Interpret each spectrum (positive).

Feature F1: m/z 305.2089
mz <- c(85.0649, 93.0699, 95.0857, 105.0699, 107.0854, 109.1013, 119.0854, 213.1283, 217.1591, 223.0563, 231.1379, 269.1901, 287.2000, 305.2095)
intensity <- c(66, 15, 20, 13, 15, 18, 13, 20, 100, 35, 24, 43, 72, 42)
Likely formula C19H28O3 ([M+H]+, ion C19H29O3+). Retention time: 586 s.
Peak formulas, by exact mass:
85.0649 C5H9O+
93.0699 C7H9+
95.0857 C7H11+
105.0699 C8H9+
107.0854 C8H11+ loss of C11H18O3
109.1013 C8H13+ loss of C11H16O3
119.0854 C9H11+ loss of C10H18O3
217.1591 C15H21O+ loss of C4H8O2
231.1379 C15H19O2+ loss of C4H10O
269.1901 C19H25O+ loss of 2 H2O
287.2000 C19H27O2+ loss of H2O
305.2095 C19H29O3+ (precursor)

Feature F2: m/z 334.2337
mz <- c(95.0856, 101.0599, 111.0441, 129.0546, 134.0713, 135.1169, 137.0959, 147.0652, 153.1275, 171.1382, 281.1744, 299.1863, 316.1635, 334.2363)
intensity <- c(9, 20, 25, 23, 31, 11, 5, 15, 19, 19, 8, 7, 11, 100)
Fragments with one fitting formula: 171.1382 C10H19O2+, 153.1275 C10H17O+, 135.1169 C10H15+, 101.0599 C5H9O2+, 95.0856 C7H11+. Ranked ion formulas (unconfirmed): C15H32N3O5+, score 0.23. Retention time: 587 s.

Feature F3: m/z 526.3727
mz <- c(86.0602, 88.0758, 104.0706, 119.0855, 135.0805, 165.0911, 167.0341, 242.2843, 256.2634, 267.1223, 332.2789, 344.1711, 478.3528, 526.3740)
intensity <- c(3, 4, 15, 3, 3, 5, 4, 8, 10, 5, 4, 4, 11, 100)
Ranked ion formulas (unconfirmed): C29H52NO7+, score 0.69. Under C29H52NO7+: main product ions: 478.3528 C28H48NO5+, 344.1711 C16H26NO7+, 332.2789 C18H38NO4+, 267.1223 C14H19O5+, 256.2634 C16H34NO+, 242.2843 C16H36N+, 167.0341 C8H7O4+, 165.0911 C10H13O2+, 135.0805 C9H11O+, 119.0855 C9H11+, 104.0706 C4H10NO2+, 88.0758 C4H10NO+, 86.0602 C4H8NO+. Retention time: 586 s.

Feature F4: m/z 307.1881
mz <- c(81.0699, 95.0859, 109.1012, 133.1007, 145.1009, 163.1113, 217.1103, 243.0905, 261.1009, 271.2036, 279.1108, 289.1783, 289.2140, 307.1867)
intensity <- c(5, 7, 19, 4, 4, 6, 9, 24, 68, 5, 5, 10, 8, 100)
Losses from the precursor: H2O to 289.1783. Fragments with one fitting formula: 133.1007 C10H13+, 109.1012 C8H13+, 95.0859 C7H11+, 81.0699 C6H9+. Retention time: 583 s.

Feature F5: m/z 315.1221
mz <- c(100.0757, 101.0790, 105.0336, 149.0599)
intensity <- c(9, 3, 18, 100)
Likely Diethylene glycol dibenzoate, O=C(OCCOCCOC(=O)c1ccccc1)c1ccccc1 or a close isomer (C18H18O5, [M+H]+). Retention time: 586 s.
Chance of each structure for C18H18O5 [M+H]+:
Diethylene glycol dibenzoate, O=C(OCCOCCOC(=O)c1ccccc1)c1ccccc1: 0.41
none of these: 0.59
Peak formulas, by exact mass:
105.0336 C7H5O+
149.0599 C9H9O2+ loss of C9H10O3

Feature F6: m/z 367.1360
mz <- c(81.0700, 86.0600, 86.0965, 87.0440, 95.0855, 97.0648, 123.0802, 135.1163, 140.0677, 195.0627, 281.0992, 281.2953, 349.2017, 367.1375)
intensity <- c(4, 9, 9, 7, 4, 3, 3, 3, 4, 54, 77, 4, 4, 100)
Fragments with one fitting formula: 95.0855 C7H11+, 87.0440 C4H7O2+, 86.0965 C5H12N+, 86.0600 C4H8NO+. Retention time: 583 s.

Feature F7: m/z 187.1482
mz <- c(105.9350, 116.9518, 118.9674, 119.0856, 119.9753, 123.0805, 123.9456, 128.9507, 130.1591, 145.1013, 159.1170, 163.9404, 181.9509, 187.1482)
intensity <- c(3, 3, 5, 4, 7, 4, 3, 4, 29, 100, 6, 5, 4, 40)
Tentative composition C14H19+. This spectrum alone may not be enough to confirm it. Retention time: 585 s.
Peak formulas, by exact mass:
119.0856 C9H11+ loss of C5H8
145.1013 C11H13+ loss of C3H6
159.1170 C12H15+ loss of C2H4
187.1482 C14H19+ (precursor)

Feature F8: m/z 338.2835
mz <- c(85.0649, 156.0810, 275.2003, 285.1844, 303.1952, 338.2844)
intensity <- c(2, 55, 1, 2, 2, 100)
Tentative composition C24H36N+. Retention time: 587 s.
Chance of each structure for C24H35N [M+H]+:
2,2-dihexyl-1,3-dihydrobenzo[de]quinoline, CCCCCCC1(CCCCCC)Cc2cccc3cccc(c23)N1: 0.09
2-methyl-2-undecyl-1,3-dihydrobenzo[de]quinoline, CCCCCCCCCCCC1(C)Cc2cccc3cccc(c23)N1: 0.04
none of these: 0.87
Peak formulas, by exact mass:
156.0810 C11H10N+ loss of C13H26
338.2844 C24H36N+ (precursor)
